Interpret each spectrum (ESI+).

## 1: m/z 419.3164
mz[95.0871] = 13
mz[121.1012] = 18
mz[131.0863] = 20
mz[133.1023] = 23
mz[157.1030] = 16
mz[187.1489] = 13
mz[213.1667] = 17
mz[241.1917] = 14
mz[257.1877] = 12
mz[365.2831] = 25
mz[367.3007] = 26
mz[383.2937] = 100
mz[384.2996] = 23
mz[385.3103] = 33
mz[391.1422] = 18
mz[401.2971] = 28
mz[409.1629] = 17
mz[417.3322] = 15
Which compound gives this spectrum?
The ion is C26H43O4+. Elutes at 3.3 min.

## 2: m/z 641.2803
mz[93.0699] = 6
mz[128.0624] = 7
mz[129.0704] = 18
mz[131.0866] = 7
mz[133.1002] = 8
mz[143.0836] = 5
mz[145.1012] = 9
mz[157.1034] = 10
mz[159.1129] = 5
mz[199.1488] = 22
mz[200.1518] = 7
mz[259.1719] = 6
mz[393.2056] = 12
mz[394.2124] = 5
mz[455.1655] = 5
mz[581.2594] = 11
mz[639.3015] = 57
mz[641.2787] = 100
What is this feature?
Fragments with one fitting formula: 129.0704 C10H9+, 93.0699 C7H9+. Formula: undetermined. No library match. Elutes at 3.4 min.

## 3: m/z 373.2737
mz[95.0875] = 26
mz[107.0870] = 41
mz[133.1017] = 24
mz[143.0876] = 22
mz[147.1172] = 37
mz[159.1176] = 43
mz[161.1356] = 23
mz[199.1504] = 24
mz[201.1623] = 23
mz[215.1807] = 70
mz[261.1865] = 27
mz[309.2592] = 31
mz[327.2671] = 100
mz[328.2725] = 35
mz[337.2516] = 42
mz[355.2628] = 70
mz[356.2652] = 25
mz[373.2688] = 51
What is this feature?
Losses from the precursor: CH2O2 + H2O to 309.2592. Fragments with one fitting formula: 159.1176 C12H15+, 147.1172 C11H15+, 133.1017 C10H13+. Formula: undetermined. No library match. Elutes at 3.4 min.

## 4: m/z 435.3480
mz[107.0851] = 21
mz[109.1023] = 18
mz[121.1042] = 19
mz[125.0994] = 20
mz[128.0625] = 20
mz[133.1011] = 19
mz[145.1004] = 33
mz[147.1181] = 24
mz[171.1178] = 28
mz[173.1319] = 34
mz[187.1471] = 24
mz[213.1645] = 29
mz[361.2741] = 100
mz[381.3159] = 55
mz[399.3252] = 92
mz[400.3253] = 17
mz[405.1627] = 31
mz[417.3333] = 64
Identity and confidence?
The ion is C27H47O4+. Elutes at 3.4 min.

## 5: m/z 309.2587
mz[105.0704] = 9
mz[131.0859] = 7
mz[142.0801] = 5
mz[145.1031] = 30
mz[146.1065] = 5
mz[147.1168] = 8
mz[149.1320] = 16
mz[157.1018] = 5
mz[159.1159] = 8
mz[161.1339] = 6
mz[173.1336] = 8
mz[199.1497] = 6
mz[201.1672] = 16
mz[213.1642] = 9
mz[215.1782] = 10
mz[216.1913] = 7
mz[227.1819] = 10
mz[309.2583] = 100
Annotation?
Best ion formula, uncertain: C23H33+. Possibly formed in the source. Elutes at 3.5 min.

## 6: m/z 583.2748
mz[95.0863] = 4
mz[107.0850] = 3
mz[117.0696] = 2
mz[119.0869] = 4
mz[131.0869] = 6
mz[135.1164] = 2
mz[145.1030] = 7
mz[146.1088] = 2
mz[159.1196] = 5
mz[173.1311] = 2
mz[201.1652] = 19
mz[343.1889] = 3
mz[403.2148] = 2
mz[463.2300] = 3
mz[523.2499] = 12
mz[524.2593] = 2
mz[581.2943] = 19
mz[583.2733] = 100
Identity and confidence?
Fragments with one fitting formula: 95.0863 C7H11+. Formula: undetermined. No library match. Elutes at 3.6 min.

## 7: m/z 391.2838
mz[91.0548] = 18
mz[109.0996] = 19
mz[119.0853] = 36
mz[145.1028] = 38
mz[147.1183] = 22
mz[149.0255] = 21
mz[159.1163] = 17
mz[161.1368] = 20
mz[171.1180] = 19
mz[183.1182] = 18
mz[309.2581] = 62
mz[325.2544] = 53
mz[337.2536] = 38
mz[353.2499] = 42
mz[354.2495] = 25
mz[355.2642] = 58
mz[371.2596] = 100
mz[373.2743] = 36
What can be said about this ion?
The ion is C24H39O4+. Elutes at 3.6 min.

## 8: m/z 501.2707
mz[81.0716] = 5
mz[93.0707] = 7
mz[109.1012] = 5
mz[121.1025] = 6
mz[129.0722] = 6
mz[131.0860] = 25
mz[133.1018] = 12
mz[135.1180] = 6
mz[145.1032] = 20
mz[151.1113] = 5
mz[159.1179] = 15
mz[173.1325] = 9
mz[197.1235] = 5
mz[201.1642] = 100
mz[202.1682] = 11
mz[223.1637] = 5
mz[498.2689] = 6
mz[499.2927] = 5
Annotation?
Likely formula C25H40O10 ([M+H]+, ion C25H41O10+). Elutes at 3.6 min.
Peak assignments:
93.0707 C7H9+
109.1012 C8H13+
121.1025 C9H13+
131.0860 C10H11+
133.1018 C10H13+
135.1180 C10H15+
159.1179 C12H15+
173.1325 C13H17+
201.1642 C15H21+

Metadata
Organism or sample type: Homo sapiens
Mass spectrometer: maXis
Preparation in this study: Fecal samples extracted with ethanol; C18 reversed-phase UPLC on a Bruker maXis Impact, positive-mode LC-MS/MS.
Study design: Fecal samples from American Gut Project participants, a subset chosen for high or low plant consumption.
Material: feces
Extract: ethanol
Method: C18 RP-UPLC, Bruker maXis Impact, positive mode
Title: AGP high/low plant consumption subset
